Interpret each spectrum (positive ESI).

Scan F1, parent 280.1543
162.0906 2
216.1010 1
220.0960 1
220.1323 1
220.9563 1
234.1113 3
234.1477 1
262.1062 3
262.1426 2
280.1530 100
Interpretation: Composition C15H22NO4+; not identified further. RT = 1.5 min.
Fragment ions: 162.0906 = C10H12NO+; 216.1010 = C13H14NO2+ loss of C2H8O2; 220.0960 = C12H14NO3+ loss of C3H8O; 220.1323 = C13H18NO2+ loss of C2H4O2; 234.1113 = C13H16NO3+ loss of C2H6O; 234.1477 = C14H20NO2+ loss of CH2O2; 262.1426 = C15H20NO3+ loss of H2O; 280.1530 = C15H22NO4+ (precursor)

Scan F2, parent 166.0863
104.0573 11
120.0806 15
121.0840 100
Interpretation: Composition C9H12NO2+; not identified further. Much of the strong signal is not assigned to this ion. RT = 1.7 min

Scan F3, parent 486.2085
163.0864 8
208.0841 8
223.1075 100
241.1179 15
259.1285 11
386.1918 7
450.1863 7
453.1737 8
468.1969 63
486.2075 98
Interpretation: Ion formula probably C21H32N3O10+. RT = 1.2 min.
Fragment ions: 163.0864 = C9H11N2O+; 223.1075 = C11H15N2O3+; 241.1179 = C11H17N2O4+; 259.1285 = C11H19N2O5+; 386.1918 = C17H28N3O7+; 450.1863 = C21H28N3O8+ loss of 2 H2O; 468.1969 = C21H30N3O9+ loss of H2O; 486.2075 = C21H32N3O10+ (precursor)

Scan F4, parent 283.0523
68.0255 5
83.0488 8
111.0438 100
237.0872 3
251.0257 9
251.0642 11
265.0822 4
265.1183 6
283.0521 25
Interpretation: Ranked ion formulas (unconfirmed): C17H12ClO2+, score 0.73. Assuming C17H12ClO2+: main product ions: 251.0257 C16H8ClO+, 111.0438 C6H7O2+, 83.0488 C5H7O+. RT = 1.3 min

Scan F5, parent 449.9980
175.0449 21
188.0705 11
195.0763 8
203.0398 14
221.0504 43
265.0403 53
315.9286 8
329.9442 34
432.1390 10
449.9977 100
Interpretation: Ranked ion formulas (unconfirmed): C18H13ClN3O5S2+, score 0.56. Top candidate: [M+H]+ of C18H12ClN3O5S2. Assuming C18H13ClN3O5S2+: peaks explained: 265.0403 C17H10ClO+, 188.0705 C11H10NO2+. RT = 1.6 min

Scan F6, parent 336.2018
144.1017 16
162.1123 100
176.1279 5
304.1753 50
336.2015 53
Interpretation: Ion C15H30NO7+, likely [M+H]+ of C15H29NO7; structure open. RT = 1.4 min.
Fragment ions: 144.1017 = C7H14NO2+; 162.1123 = C7H16NO3+; 176.1279 = C8H18NO3+; 304.1753 = C14H26NO6+ loss of CH4O; 336.2015 = C15H30NO7+ (precursor)

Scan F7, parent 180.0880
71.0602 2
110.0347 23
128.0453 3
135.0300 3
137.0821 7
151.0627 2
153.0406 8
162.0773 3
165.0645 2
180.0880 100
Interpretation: Tentatively CN(C)c1nc2nc[nH]c2c(=O)[nH]1 (C7H9N5O, [M+H]+). RT = 1.2 min.
Possible structures for C7H9N5O [M+H]+ (probability): 50% CN(C)c1nc2nc[nH]c2c(=O)[nH]1; 50% not listed
Fragment ions: 71.0602 = C3H7N2+; 110.0347 = C4H4N3O+ loss of C3H6N2; 135.0300 = C5H3N4O+ loss of C2H7N; 137.0821 = C6H9N4+ loss of HNCO; 162.0773 = C7H8N5+ loss of H2O; 180.0880 = C7H10N5O+ (precursor)

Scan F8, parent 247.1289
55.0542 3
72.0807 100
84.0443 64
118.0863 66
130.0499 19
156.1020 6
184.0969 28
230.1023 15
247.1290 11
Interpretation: Likely gamma-glutamylvaline, CC(C)C(NC(=O)CCC(N)C(=O)O)C(=O)O (C10H18N2O5, [M+H]+). RT = 1.6 min.
Possible structures for C10H18N2O5 [M+H]+ (probability): 71% gamma-glutamylvaline, CC(C)C(NC(=O)CCC(N)C(=O)O)C(=O)O; 4% 2-amino-5-[[(1S)-1-carboxybutyl]amino]-5-oxopentanoic acid, CCCC(NC(=O)CCC(N)C(=O)O)C(=O)O; 25% not listed
Fragment ions: 72.0807 = C4H10N+ valine immonium; 84.0443 = C4H6NO+; 118.0863 = C5H12NO2+ from *NC(C(=O)O)C(C)C; 130.0499 = C5H8NO3+ from *C(=O)CCC(N)C(=O)O; 156.1020 = C8H14NO2+ loss of C2H5NO3; 184.0969 = C9H14NO3+ loss of CH5NO2; 230.1023 = C10H16NO5+ loss of NH3; 247.1290 = C10H19N2O5+ (precursor)

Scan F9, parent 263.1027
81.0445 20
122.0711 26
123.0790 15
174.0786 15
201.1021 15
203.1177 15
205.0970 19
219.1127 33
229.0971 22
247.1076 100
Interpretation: Composition C13H15N2O4+; not identified further. A better scan would help confirm this. RT = 1.7 min

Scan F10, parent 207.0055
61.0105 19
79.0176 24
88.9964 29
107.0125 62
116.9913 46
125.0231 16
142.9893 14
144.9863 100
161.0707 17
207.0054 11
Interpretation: Ion formula probably C8H8KO4+. Another ion of the same compound would help confirm this. RT = 1.3 min

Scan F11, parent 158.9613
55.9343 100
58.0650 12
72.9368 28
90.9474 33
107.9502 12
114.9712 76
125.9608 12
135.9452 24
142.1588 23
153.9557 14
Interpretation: Likely inorganic or metal-containing ion. RT = 1.3 min

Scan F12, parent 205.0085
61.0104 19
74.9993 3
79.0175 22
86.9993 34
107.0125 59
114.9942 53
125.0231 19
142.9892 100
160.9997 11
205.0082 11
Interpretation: Probably not a sample metabolite as such: calcium adduct ion, CaC5H11NO3S+. RT = 1.2 min

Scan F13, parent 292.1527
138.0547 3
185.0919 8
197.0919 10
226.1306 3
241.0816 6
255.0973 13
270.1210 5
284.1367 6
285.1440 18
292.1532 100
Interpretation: By mass alone: 138.0547 C7H8NO2+. RT = 1.2 min

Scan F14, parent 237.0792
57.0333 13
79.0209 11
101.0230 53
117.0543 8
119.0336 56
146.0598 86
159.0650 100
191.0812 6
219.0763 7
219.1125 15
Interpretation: By mass alone: 159.0650 C7H11O4+, 119.0336 C4H7O4+, 117.0543 C5H9O3+, 101.0230 C4H5O3+, 57.0333 C3H5O+. RT = 1.2 min

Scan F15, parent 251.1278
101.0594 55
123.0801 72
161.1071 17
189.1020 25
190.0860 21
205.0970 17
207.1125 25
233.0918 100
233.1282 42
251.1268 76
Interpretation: Ion C14H19O4+, likely [M+H]+ of C14H18O4; structure open. RT = 1.7 min

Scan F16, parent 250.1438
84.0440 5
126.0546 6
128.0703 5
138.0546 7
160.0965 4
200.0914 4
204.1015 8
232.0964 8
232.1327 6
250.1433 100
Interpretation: Composition C14H20NO3+; not identified further. RT = 1.5 min.
Fragment ions: 84.0440 = C4H6NO+; 126.0546 = C6H8NO2+; 128.0703 = C6H10NO2+; 138.0546 = C7H8NO2+; 160.0965 = C7H14NO3+ loss of C7H6; 204.1015 = C12H14NO2+ loss of C2H6O; 232.1327 = C14H18NO2+ loss of H2O; 250.1433 = C14H20NO3+ (precursor)

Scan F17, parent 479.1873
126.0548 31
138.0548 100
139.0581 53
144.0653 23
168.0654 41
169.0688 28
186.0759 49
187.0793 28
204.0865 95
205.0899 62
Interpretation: [M+H-H2O]+ of C19H32N2O13; probably (NAG)(NAM)-None, CC(=O)NC1C(OC2C(CO)OC(O)C(NC(C)=O)C2OC(C)C(=O)O)OC(CO)C(O)C1O or a near isomer. Likely class: Organooxygen compounds. RT = 1.8 min.
Possible structures (probability): 13% (NAG)(NAM)-None, CC(=O)NC1C(OC2C(CO)OC(O)C(NC(C)=O)C2OC(C)C(=O)O)OC(CO)C(O)C1O as [M+H-H2O]+; 4% (NAG)(anNAM)-None, CC(=O)NC1C(OC2C3COC(O3)C(NC(C)=O)C2OC(C)C(=O)O)OC(CO)C(O)C1O as [M+H]+; 83% not listed
Fragment ions: 126.0548 = C6H8NO2+; 138.0548 = C7H8NO2+; 144.0653 = C6H10NO3+; 168.0654 = C8H10NO3+; 186.0759 = C8H12NO4+; 204.0865 = C8H14NO5+

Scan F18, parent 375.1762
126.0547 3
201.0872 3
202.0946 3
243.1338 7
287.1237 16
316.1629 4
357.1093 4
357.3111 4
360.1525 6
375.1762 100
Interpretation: Ion formula probably C16H27N2O8+. RT = 1.7 min.
Fragment ions: 126.0547 = C6H8NO2+; 201.0872 = C8H13N2O4+; 243.1338 = C11H19N2O4+; 287.1237 = C12H19N2O6+ loss of C4H8O2; 316.1629 = C14H24N2O6+•; 360.1525 = C15H24N2O8+•; 375.1762 = C16H27N2O8+ (precursor)

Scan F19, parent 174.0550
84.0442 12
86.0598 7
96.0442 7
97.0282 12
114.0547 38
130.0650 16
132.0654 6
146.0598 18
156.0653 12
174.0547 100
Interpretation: Ion C10H8NO2+, likely [M+H]+ of C10H7NO2; structure open. RT = 1.2 min

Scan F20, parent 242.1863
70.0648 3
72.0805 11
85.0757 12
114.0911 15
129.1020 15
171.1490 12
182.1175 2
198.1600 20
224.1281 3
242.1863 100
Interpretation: Ranked ion formulas (unconfirmed): C12H24N3O2+, score 0.53. Assuming C12H24N3O2+: fragments: 198.1600 C10H20N3O+, 182.1175 C10H16NO2+, 171.1490 C9H19N2O+, 129.1020 C6H13N2O+, 114.0911 C6H12NO+, 85.0757 C4H9N2+, 72.0805 C4H10N+, 70.0648 C4H8N+. RT = 1.2 min

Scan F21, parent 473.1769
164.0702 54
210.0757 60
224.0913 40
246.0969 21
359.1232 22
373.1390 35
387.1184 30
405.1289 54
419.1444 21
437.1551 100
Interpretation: Probably not a sample metabolite as such: calcium adduct ion, CaC16H35NO12+. RT = 1.4 min

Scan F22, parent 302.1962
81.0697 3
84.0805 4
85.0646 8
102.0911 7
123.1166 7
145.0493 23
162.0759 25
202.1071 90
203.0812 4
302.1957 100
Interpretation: Likely CC1(C)CC(O)CC(C)(C)N1CCOC(=O)CCC(=O)O (C15H27NO5, [M+H]+). RT = 1.7 min.
Possible structures for C15H27NO5 [M+H]+ (probability): 73% CC1(C)CC(O)CC(C)(C)N1CCOC(=O)CCC(=O)O; 27% not listed
Fragment ions: 84.0805 = C5H10N+ tetrahydropyridinium (piperidine type); 85.0646 = C5H9O+; 102.0911 = C5H12NO+; 123.1166 = C9H15+; 145.0493 = C6H9O4+ from *CCOC(=O)CCC(=O)O; 162.0759 = C6H12NO4+; 202.1071 = C9H16NO4+; 302.1957 = C15H28NO5+ (precursor)

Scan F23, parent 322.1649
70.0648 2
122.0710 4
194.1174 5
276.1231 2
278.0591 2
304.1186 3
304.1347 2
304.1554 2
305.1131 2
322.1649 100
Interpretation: Ion formula probably C17H24NO5+. RT = 1.7 min.
Fragment ions: 70.0648 = C4H8N+; 194.1174 = C11H16NO2+; 276.1231 = C15H18NO4+ loss of C2H6O; 322.1649 = C17H24NO5+ (precursor)

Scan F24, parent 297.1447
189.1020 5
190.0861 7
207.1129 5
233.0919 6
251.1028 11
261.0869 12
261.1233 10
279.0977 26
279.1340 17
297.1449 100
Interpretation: Ion formula probably C14H21N2O5+. Another ion of the same compound would help confirm this. RT = 1.6 min.
Fragment ions: 189.1020 = C11H13N2O+; 190.0861 = C11H12NO2+; 207.1129 = C11H15N2O2+ loss of C3H6O3; 233.0919 = C12H13N2O3+ loss of C2H8O2; 251.1028 = C12H15N2O4+ loss of C2H6O; 261.1233 = C14H17N2O3+ loss of 2 H2O; 279.1340 = C14H19N2O4+ loss of H2O; 297.1449 = C14H21N2O5+ (precursor)

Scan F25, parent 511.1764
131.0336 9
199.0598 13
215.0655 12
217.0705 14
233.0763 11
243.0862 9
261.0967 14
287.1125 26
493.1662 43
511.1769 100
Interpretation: Ranked ion formulas (unconfirmed): C19H31N2O14+, score 0.71. Assuming C19H31N2O14+: main product ions: 493.1662 C19H29N2O13+, 287.1125 C13H19O7+, 261.0967 C11H17O7+, 243.0862 C11H15O6+, 233.0763 C8H13N2O6+, 217.0705 C9H13O6+, 215.0655 C8H11N2O5+, 199.0598 C9H11O5+, 131.0336 C5H7O4+. RT = 1.7 min

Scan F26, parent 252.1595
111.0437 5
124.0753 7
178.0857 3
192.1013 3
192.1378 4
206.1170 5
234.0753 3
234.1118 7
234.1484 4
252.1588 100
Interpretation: Ion formula probably C14H22NO3+. RT = 1.4 min.
Fragment ions: 111.0437 = C6H7O2+; 124.0753 = C7H10NO+; 178.0857 = C10H12NO2+ loss of C4H10O; 192.1013 = C11H14NO2+ loss of C3H8O; 192.1378 = C12H18NO+ loss of C2H4O2; 206.1170 = C12H16NO2+ loss of C2H6O; 234.1484 = C14H20NO2+ loss of H2O; 252.1588 = C14H22NO3+ (precursor)

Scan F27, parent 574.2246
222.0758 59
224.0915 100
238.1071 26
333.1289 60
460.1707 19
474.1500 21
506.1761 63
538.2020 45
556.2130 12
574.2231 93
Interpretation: Neutral losses: H2O to 556.2130, 2 H2O to 538.2020. Ranked ion formulas (unconfirmed): C24H36N3O13+, score 0.40. RT = 1.4 min

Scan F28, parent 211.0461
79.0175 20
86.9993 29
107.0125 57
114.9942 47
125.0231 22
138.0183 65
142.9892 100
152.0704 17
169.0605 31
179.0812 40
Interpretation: By mass alone: 79.0175 C5H3O+. RT = 1.2 min

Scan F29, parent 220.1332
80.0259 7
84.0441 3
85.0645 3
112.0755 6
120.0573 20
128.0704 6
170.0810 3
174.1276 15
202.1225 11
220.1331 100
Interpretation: Ion C13H18NO2+, likely [M+H]+ of C13H17NO2; structure open. RT = 1.7 min.
Fragment ions: 80.0259 = C5H4O+•; 84.0441 = C4H6NO+; 85.0645 = C5H9O+; 112.0755 = C6H10NO+; 120.0573 = C8H8O+•; 128.0704 = C6H10NO2+ loss of C7H8; 174.1276 = C12H16N+ loss of CH2O2; 202.1225 = C13H16NO+ loss of H2O; 220.1331 = C13H18NO2+ (precursor)

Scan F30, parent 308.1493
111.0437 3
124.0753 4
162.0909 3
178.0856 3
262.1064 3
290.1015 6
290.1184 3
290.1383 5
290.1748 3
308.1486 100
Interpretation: Composition C16H22NO5+; not identified further. RT = 1.6 min.
Fragment ions: 111.0437 = C6H7O2+; 124.0753 = C7H10NO+; 162.0909 = C10H12NO+; 178.0856 = C10H12NO2+; 262.1064 = C14H16NO4+ loss of C2H6O; 290.1383 = C16H20NO4+ loss of H2O; 308.1486 = C16H22NO5+ (precursor)

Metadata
Acquired on: Orbitrap Fusion Lumos
Preparation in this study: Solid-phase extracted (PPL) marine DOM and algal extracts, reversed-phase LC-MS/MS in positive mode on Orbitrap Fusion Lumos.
Sample: method: positive mode, MS2, Orbitrap Fusion Lumos; material: algal extract mixed with marine dissolved organic matter
Title: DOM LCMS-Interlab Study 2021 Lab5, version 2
